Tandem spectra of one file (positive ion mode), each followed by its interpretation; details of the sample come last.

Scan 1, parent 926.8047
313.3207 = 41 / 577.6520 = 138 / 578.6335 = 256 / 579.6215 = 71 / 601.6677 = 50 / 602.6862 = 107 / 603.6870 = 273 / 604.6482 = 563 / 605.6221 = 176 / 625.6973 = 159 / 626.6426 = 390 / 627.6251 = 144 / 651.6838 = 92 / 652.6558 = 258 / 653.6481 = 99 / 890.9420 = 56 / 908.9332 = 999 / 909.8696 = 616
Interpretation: Ion formula probably C59H106NO6+. The selected precursor is its M+2 isotope peak. tR 1657 s.

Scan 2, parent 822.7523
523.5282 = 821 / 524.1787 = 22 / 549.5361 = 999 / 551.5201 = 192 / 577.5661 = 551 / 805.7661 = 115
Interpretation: Ion formula probably C51H100NO6+. A better scan would help confirm this. tR 1662 s.

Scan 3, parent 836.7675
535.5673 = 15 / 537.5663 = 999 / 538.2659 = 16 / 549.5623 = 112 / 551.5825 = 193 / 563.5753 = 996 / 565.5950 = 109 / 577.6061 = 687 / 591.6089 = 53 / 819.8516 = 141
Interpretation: Ion formula probably C52H102NO6+. A better scan would help confirm this. tR 1680 s.

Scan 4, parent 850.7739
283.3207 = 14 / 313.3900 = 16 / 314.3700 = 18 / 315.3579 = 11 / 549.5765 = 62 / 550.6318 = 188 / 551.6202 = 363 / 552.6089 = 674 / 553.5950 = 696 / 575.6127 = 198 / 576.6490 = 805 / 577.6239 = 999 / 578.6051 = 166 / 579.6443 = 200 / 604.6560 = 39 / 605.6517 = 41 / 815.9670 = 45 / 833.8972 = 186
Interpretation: Composition C53H102NO6+; not identified further. The selected precursor is its M+2 isotope peak. tR 1672 s.

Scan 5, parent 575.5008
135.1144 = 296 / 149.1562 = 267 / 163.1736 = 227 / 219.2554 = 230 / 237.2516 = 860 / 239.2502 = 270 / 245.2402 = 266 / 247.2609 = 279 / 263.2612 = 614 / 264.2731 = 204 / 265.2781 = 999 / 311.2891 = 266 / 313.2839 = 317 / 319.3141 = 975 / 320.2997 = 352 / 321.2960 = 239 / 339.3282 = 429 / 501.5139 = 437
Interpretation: Composition C37H67O4+; not identified further. A better scan would help confirm this. tR 1637 s.

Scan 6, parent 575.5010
121.0835 = 141 / 123.1247 = 117 / 135.1204 = 323 / 137.0975 = 134 / 149.1357 = 276 / 163.1569 = 195 / 219.2011 = 235 / 237.2213 = 747 "C16H29O+" / 239.2166 = 370 / 245.2265 = 251 "C18H29+" / 247.2576 = 263 / 263.2505 = 653 / 265.2527 = 919 "C18H33O+" / 311.2678 = 253 / 313.2888 = 426 "C23H37+" / 319.2620 = 999 "C21H35O2+" / 339.3252 = 482 "C22H43O2+" / 501.5190 = 445
Interpretation: Ion formula probably C37H67O4+. tR 1664 s.

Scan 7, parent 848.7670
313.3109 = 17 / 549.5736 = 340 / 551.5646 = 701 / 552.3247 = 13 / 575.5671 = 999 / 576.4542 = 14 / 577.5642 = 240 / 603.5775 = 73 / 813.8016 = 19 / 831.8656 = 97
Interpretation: Composition C53H102NO6+; not identified further. A better scan would help confirm this. tR 1670 s.

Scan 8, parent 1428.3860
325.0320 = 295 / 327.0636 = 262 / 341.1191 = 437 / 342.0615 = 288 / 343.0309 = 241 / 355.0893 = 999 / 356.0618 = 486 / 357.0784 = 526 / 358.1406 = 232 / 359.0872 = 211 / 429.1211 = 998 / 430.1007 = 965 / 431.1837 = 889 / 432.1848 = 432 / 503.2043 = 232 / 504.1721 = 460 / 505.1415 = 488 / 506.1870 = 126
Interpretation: Reads as siloxane background ion. A better scan would help confirm this. tR 1604 s.

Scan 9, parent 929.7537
597.5931 = 20 / 599.6418 = 172 / 603.6222 = 41 / 606.6699 = 26 / 623.6098 = 56 / 625.6478 = 497 "C41H85O3+" / 626.6598 = 60 / 647.6463 = 999 / 648.6208 = 113 "C46H80O+•" / 649.6270 = 50 / 651.6862 = 28 / 673.6450 = 303 "C43H86NaO3+" / 674.6028 = 39 / 912.0011 = 56
Interpretation: Ion formula probably C59H102NaO6+. tR 1658 s.

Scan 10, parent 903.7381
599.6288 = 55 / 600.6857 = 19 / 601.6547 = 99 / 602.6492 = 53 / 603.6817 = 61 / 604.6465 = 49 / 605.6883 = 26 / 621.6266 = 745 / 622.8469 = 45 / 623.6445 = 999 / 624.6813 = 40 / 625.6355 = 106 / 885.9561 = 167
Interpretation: Composition C57H100NaO6+; not identified further. A better scan would help confirm this. tR 1642 s.

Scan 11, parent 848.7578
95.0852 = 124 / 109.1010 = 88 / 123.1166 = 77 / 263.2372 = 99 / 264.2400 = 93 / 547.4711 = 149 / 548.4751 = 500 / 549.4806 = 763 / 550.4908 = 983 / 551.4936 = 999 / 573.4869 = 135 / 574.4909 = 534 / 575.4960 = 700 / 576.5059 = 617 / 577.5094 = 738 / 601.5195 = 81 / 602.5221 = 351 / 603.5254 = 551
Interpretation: Composition C53H100NO6+; not identified further. The selected precursor is its M+2 isotope peak. tR 1635 s.

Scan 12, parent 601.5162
93.0696 = 183 "C7H9+" / 95.0852 = 709 "C7H11+" / 97.1009 = 220 "C7H13+" / 107.0853 = 180 "C8H11+" / 109.1010 = 495 "C8H13+" / 111.1166 = 115 "C8H15+" / 121.1011 = 395 "C9H13+" / 123.1167 = 292 "C9H15+" / 133.1011 = 109 "C10H13+" / 135.1168 = 343 "C10H15+" / 137.1325 = 147 "C10H17+" / 149.1325 = 217 "C11H17+" / 161.1325 = 103 "C12H17+" / 163.1481 = 134 "C12H19+" / 175.1482 = 104 "C13H19+" / 263.2368 = 270 "C18H31O+" / 265.2525 = 197 "C18H33O+" / 601.5179 = 999 "C39H69O4+ precursor"
Interpretation: C39H69O4+; most likely C39H70O5 as [M+H-H2O]+. No structure assigned. tR 1638 s.

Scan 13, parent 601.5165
93.0695 = 81 "C7H9+" / 95.0852 = 360 "C7H11+" / 97.1008 = 108 "C7H13+" / 107.0852 = 83 "C8H11+" / 109.1009 = 249 "C8H13+" / 111.1165 = 56 "C8H15+" / 121.1010 = 197 "C9H13+" / 123.1166 = 149 "C9H15+" / 133.1010 = 55 "C10H13+" / 135.1167 = 183 "C10H15+" / 137.1323 = 79 "C10H17+" / 149.1323 = 113 "C11H17+" / 161.1323 = 55 "C12H17+" / 163.1481 = 73 "C12H19+" / 247.2416 = 66 "C18H31+" / 263.2366 = 177 "C18H31O+" / 265.2523 = 146 "C18H33O+" / 601.5181 = 999 "C39H69O4+ precursor"
Interpretation: Ion formula probably C39H69O4+. tR 1665 s.

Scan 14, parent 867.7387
563.5417 = 104 / 565.5262 = 44 / 575.5573 = 29 / 577.6804 = 30 / 583.6059 = 39 / 585.5183 = 999 "C37H70NaO3+" / 586.5869 = 48 / 587.5403 = 254 "C39H71O3+" / 589.5907 = 66 / 597.5492 = 334 / 599.5315 = 352 / 603.6049 = 42 / 611.5579 = 671 "C38H75O5+" / 613.5660 = 69 / 625.5715 = 464
Interpretation: C54H100NaO6+; most likely C54H100O6 as [M+Na]+. No structure assigned. Likely class: Glycerolipids. A better scan would help confirm this. tR 1685 s.

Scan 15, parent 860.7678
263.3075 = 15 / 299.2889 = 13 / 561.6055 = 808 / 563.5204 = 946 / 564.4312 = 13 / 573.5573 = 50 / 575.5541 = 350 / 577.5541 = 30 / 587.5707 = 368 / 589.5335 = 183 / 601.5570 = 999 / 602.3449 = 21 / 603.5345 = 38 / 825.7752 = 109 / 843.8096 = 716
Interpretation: Ion formula probably C54H102NO6+. tR 1650 s.

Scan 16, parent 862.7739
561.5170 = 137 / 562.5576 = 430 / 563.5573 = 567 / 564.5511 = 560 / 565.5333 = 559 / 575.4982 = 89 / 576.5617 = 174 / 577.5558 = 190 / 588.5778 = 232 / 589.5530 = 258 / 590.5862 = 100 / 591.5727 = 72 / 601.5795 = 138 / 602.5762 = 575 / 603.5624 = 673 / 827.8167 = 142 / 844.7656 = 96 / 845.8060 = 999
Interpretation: Composition C54H102NO6+; not identified further. The selected precursor is its M+2 isotope peak. tR 1653 s.

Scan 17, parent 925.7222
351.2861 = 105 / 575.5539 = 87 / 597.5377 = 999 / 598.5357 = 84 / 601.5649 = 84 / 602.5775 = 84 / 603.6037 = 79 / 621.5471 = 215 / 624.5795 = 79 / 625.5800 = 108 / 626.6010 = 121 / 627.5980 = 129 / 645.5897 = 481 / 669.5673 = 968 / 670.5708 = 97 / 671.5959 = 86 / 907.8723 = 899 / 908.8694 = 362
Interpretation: Composition C59H98NaO6+; not identified further. A better scan would help confirm this. tR 1624 s.

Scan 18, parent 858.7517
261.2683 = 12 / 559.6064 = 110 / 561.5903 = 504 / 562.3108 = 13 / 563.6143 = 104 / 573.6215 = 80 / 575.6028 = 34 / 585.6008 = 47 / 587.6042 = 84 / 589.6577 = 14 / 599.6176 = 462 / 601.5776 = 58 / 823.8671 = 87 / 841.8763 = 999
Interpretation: Ion formula probably C54H100NO6+. tR 1626 s.

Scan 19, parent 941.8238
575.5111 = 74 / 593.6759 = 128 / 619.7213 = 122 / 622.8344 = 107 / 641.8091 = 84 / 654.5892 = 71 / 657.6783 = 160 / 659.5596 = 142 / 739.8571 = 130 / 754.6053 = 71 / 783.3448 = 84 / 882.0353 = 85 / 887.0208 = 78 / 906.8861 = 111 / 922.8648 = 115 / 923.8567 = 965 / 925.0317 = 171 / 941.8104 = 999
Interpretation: Ion formula probably C59H109N2O6+. Another ion of the same compound would help confirm this. tR 1670 s.

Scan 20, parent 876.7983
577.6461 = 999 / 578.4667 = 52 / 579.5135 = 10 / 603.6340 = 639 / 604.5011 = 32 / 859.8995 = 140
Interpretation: Ion formula probably C55H106NO6+. A better scan would help confirm this. tR 1688 s.

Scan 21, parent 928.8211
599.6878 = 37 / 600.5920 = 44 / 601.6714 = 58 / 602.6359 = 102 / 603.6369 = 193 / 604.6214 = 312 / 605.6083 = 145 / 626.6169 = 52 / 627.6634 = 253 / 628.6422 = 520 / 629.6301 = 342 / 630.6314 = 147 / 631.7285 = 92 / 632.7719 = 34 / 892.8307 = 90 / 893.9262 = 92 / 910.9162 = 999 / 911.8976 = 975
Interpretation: Composition C59H108NO6+; not identified further. The selected precursor is its M+2 isotope peak. tR 1675 s.

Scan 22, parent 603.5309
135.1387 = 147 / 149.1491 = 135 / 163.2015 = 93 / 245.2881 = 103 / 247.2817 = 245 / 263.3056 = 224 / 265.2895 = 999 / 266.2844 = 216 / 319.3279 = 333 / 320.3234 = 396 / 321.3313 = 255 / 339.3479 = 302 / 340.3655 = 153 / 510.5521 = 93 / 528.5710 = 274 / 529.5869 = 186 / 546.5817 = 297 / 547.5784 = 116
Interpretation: Ion formula probably C39H71O4+. A better scan would help confirm this. tR 1668 s.

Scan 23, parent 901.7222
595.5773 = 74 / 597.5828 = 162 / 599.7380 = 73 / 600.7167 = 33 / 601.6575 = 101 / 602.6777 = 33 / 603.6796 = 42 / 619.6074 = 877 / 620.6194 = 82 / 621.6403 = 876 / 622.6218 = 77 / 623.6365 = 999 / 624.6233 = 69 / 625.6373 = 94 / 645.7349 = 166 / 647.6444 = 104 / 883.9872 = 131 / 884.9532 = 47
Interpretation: Composition C57H98NaO6+; not identified further. A better scan would help confirm this. tR 1624 s.

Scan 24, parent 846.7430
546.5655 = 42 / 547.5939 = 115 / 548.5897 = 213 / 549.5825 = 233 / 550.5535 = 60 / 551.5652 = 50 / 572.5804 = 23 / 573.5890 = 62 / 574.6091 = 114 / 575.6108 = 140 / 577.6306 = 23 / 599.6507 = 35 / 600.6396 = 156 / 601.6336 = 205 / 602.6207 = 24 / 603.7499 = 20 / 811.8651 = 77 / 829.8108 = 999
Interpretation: Ion formula probably C53H98NO6+. The selected precursor is its M+2 isotope peak. tR 1610 s.

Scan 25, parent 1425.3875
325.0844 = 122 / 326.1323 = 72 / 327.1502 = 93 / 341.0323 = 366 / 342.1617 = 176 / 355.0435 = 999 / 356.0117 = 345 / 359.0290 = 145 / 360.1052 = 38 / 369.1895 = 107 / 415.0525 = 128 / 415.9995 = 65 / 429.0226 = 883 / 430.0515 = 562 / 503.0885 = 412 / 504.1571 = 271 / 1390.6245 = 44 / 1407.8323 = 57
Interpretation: Reads as siloxane background ion. A better scan would help confirm this. tR 1603 s.

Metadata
Source: Homo sapiens
Instrument: LTQ Velos ETD
Clinical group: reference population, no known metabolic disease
Method: LC-MS/MS lipidomics positive mode
Material: blood plasma
Data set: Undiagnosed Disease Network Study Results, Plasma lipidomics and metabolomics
